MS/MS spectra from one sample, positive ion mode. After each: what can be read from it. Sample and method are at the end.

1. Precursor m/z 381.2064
381.208   4 precursor
314.148   16
313.143   100 C19H21O4+ (loss of C5H8)
285.151   2
272.099   4
271.093   13
259.099   4
258.088   3
257.081   23 C15H13O4+ (loss of C9H16)
245.083   2
243.099   3
229.051   3
215.066   5
215.033   9 C12H7O4+ (loss of C12H22)
203.035   3
201.053   3
187.039   2
173.059   3
Assignment: Ion formula probably C24H29O4+. This scan alone may not settle the call. (p = 0.80). Observed at 9.2 min.

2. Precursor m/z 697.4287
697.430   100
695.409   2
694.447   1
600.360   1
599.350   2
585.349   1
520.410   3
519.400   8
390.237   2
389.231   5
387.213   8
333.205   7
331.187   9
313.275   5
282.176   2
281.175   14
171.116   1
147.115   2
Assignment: Small ions: 171.116 C13H15+. No formula scored well. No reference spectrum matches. Observed at 9.2 min.

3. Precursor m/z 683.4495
683.450   100 precursor
681.434   13
680.419   2
645.308   2
597.377   1
516.293   1
390.258   1
389.228   11 C21H34NaO5+
373.237   2 C23H33O4+
354.269   8
353.265   30
350.146   2
334.206   3
333.202   11 C18H30NaO4+
317.210   2 C20H29O3+
315.192   2 C18H28NaO3+
313.275   2
119.083   1
Assignment: C39H64NaO8+; most likely C39H64O8 as [M+Na]+. No structure assigned. (p = 0.81). Observed at 9.2 min.

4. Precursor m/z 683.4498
683.448   100 precursor
681.432   19
680.426   2
645.306   6
604.488   2
597.377   2
585.368   2
519.407   2
390.234   2
389.230   12
373.237   5 C23H33O4+
353.268   6 C21H37O4+
334.206   4
333.205   17 C20H29O4+
317.207   5 C18H30NaO3+
313.273   6 C19H37O3+
95.085   2 C7H11+
81.030   1 C3H6NaO+
Assignment: C39H64NaO8+; most likely C39H64O8 as [M+Na]+. No structure assigned. This scan alone may not settle the call. (p = 0.80). Observed at 9.3 min.

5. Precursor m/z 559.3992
559.391   24 precursor
543.392   10
542.394   38
541.388   80 C34H53O5+ (loss of H2O)
336.265   15 C21H36O3+•
335.257   49 C21H35O3+
282.175   13
281.175   100
279.160   8
261.221   13 C18H29O+
207.137   21 C13H19O2+
161.133   10 C12H17+
161.097   8
147.116   22 C11H15+
133.101   14 C10H13+
119.085   9 C9H11+
93.068   11
79.055   10 C6H7+
Assignment: Ion formula probably C34H55O6+. (p = 0.77). Observed at 9.3 min.

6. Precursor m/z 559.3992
559.404   14
542.391   31
541.388   100 C34H53O5+ (loss of H2O)
380.705   12
380.201   18
336.260   13
335.259   39
282.179   16
281.174   54 C16H25O4+
281.103   7
261.221   13 C18H29O+
207.136   17 C13H19O2+
171.117   12 C13H15+
147.116   13 C11H15+
123.080   8 C8H11O+
119.084   8
93.070   19 C7H9+
79.052   7
Assignment: Ion formula C34H55O6+; adduct and structure open. This scan alone may not settle the call. (p = 0.95). Observed at 9.3 min.

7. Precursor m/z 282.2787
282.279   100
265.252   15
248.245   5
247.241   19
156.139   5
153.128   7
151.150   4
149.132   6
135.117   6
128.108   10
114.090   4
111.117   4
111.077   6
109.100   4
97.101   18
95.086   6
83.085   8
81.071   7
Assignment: Ion formula C18H36NO+; adduct and structure open. This scan alone may not settle the call. Observed at 9.3 min.

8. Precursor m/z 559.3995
542.387   40
541.389   100 C34H53O5+ (loss of H2O)
380.702   26
380.205   20
336.265   15
335.260   90
282.180   25 C16H26O4+•
281.174   80 C16H25O4+
281.107   16
208.139   14
207.137   39 C13H19O2+
189.123   19
171.117   30 C13H15+
147.117   31 C11H15+
143.084   15 C11H11+
133.100   17 C10H13+
107.085   18 C8H11+
93.069   40 C7H9+
Assignment: Ion formula probably C34H55O6+. (p = 0.77). Observed at 9.3 min.

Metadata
Sample origin: Citrus sinensis
Mass spectrometer: maXis 4G
Preparation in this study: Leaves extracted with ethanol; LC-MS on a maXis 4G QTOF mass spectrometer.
Material: leaf
Method: maXis 4G LC-MS
Extract: ethanol
Dataset: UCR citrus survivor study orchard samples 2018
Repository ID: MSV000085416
